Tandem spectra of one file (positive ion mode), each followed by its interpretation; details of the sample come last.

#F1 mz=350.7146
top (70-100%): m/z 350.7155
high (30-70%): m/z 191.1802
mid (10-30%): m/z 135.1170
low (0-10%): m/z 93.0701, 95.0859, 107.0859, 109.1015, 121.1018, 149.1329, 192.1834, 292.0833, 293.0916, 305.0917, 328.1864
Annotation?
Low-mass fragments fit 149.1329 C11H17+, 135.1170 C10H15+, 121.1018 C9H13+, 109.1015 C8H13+, 107.0859 C8H11+, 95.0859 C7H11+, 93.0701 C7H9+. Retention 9.7 min.

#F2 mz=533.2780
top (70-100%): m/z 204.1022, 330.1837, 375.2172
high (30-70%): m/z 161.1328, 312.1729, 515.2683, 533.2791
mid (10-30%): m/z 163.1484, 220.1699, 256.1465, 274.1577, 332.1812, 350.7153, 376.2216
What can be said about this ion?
Mass differences fit H2O to 515.2683. Low-mass fragments fit 163.1484 C12H19+, 161.1328 C12H17+. Formula candidates: C27H41N4O5S+ (score 0.09, explains 96%). Retention 9.7 min.

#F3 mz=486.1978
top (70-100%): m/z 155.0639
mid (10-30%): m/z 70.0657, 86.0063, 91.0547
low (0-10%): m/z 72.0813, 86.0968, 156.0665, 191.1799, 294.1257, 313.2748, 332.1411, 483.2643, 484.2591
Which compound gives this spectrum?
Likely CC(=CCC(=CCl)Cc1ccccc1)C(=O)NC(C(=O)N1CCCC1c1nccs1)C(C)C (C26H32ClN3O2S, [M+H]+). Retention 9.7 min.
Fragment ions: 70.0657 C4H8N+ pyrrolinium (proline/pyrrolidine immonium); 72.0813 C4H10N+ valine immonium; 86.0063 C3H4NS+; 86.0968 C5H12N+; 91.0547 C7H7+ benzyl/tropylium; 155.0639 C7H11N2S+ (piece *N1CCCC1c1nccs1)
Ranked candidates for C26H32ClN3O2S [M+H]+: CC(=CCC(=CCl)Cc1ccccc1)C(=O)NC(C(=O)N1CCCC1c1nccs1)C(C)C: 0.74; something else: 0.26

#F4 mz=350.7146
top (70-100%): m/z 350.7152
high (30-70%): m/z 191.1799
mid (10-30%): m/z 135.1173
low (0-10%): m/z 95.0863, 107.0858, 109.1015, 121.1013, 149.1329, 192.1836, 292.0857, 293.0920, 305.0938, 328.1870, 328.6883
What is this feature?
Low-mass fragments fit 149.1329 C11H17+, 135.1173 C10H15+, 121.1013 C9H13+, 109.1015 C8H13+, 107.0858 C8H11+, 95.0863 C7H11+. Retention 9.7 min.

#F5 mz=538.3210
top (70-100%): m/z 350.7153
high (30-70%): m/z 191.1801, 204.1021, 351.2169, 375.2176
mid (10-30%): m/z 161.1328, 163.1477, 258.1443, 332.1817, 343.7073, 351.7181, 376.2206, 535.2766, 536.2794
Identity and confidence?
Low-mass fragments fit 163.1477 C12H19+, 161.1328 C12H17+. Retention 9.7 min.

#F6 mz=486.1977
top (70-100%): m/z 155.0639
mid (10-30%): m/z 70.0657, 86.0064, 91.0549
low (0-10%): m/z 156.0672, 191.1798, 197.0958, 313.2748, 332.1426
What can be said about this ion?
Likely CC(=CCC(=CCl)Cc1ccccc1)C(=O)NC(C(=O)N1CCCC1c1nccs1)C(C)C (C26H32ClN3O2S, [M+H]+). Class: Carboxylic acids and derivatives. Retention 9.7 min.
Fragment ions: 70.0657 C4H8N+ pyrrolinium (proline/pyrrolidine immonium); 86.0064 C3H4NS+; 91.0549 C7H7+ benzyl/tropylium; 155.0639 C7H11N2S+ (piece *N1CCCC1c1nccs1); 197.0958 C14H13O+
Ranked candidates for C26H32ClN3O2S [M+H]+: CC(=CCC(=CCl)Cc1ccccc1)C(=O)NC(C(=O)N1CCCC1c1nccs1)C(C)C: 0.75; something else: 0.25

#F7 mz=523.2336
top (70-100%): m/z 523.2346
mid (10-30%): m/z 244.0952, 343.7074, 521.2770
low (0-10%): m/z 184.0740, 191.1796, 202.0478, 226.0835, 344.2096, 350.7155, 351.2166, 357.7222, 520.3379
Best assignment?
Tentatively COC1=CC(=O)N(C(=O)C(C)=CC(C)CCC(=CCl)CCCN(C)C(C)=O)C1Cc1ccccc1 or a related isomer (C28H37ClN2O4, [M+Na]+). Another ion of the same compound would help confirm this. Retention 9.7 min.
Fragment ions: 202.0478 C9H9NNaO3+; 344.2096 C20H32ClNNa+; 523.2346 C28H37ClN2NaO4+ precursor

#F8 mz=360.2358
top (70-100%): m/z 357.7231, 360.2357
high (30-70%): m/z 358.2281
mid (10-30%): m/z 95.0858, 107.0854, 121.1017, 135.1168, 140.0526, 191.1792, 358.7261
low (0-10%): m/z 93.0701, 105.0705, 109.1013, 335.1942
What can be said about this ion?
Tentative composition C22H34NOS+. A better scan would help confirm this. Retention 9.7 min.

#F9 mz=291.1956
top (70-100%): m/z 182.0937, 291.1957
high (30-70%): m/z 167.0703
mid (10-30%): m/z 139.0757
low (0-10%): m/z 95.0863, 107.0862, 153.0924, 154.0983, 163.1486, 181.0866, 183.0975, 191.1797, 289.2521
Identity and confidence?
C18H27O3+; most likely C18H26O3 as [M+H]+. No structure assigned. Retention 9.7 min.
Fragment ions: 95.0863 C7H11+; 107.0862 C8H11+; 139.0757 C8H11O2+; 163.1486 C12H19+; 167.0703 C9H11O3+; 181.0866 C10H13O3+; 182.0937 C10H14O3+•; 291.1957 C18H27O3+ precursor
Ranked candidates for C18H26O3 [M+H]+: CC=C(C)C=C(C)CC(C)c1oc(OC)c(C)c(=O)c1C (in silico): 0.15; something else: 0.85

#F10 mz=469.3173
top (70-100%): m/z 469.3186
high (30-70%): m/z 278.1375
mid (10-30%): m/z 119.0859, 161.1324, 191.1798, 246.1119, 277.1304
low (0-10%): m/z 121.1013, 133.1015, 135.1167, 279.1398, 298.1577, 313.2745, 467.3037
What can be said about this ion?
Low-mass fragments fit 161.1324 C12H17+, 135.1167 C10H15+, 133.1015 C10H13+, 121.1013 C9H13+, 119.0859 C9H11+. Retention 9.7 min.

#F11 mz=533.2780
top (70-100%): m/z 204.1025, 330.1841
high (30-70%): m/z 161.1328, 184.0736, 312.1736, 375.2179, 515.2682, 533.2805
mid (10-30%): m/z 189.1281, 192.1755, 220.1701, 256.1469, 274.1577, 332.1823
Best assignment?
Mass differences fit H2O to 515.2682. Low-mass fragments fit 161.1328 C12H17+. Formula candidates: C27H41N4O5S+ (score 0.09, explains 93%). Retention 9.7 min.

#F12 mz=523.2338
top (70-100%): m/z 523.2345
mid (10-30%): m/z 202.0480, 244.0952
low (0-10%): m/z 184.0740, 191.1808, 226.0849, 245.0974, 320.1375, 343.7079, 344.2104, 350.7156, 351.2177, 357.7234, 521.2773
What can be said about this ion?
Tentatively COC1=CC(=O)N(C(=O)C(C)=CC(C)CCC(=CCl)CCCN(C)C(C)=O)C1Cc1ccccc1 or a related isomer (C28H37ClN2O4, [M+Na]+). Another ion of the same compound would help confirm this. Retention 9.7 min.
Fragment ions: 202.0480 C9H9NNaO3+; 320.1375 C16H24ClNNaO2+; 344.2104 C20H32ClNNa+; 523.2345 C28H37ClN2NaO4+ precursor

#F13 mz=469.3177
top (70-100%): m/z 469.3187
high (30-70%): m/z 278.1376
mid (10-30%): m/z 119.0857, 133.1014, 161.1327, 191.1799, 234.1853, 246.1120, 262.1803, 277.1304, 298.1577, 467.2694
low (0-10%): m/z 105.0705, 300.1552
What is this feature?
Low-mass fragments fit 161.1327 C12H17+, 133.1014 C10H13+, 119.0857 C9H11+, 105.0705 C8H9+. Retention 9.8 min.

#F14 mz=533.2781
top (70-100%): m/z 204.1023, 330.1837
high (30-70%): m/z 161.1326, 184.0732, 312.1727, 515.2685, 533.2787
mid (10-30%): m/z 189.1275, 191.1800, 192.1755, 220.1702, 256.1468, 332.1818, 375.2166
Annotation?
Mass differences fit H2O to 515.2685. Low-mass fragments fit 161.1326 C12H17+. Formula candidates: C27H41N4O5S+ (score 0.11, explains 100%). Retention 9.8 min.

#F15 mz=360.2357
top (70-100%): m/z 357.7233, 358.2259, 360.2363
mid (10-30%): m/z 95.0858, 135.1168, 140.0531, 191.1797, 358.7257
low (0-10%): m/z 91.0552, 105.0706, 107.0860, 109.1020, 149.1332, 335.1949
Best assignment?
Tentative composition C22H34NOS+. A better scan would help confirm this. Much of the strong signal is not assigned to this ion. Retention 9.8 min.

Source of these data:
Species: Smenospongia (sponge)
Run details: method: C18 reversed phase, positive ESI, Bruker ImpactII Qq-TOF; setting: Florida Keys; extract: dichloromethane-methanol (1:1); material: frozen sponge tissue
Dataset: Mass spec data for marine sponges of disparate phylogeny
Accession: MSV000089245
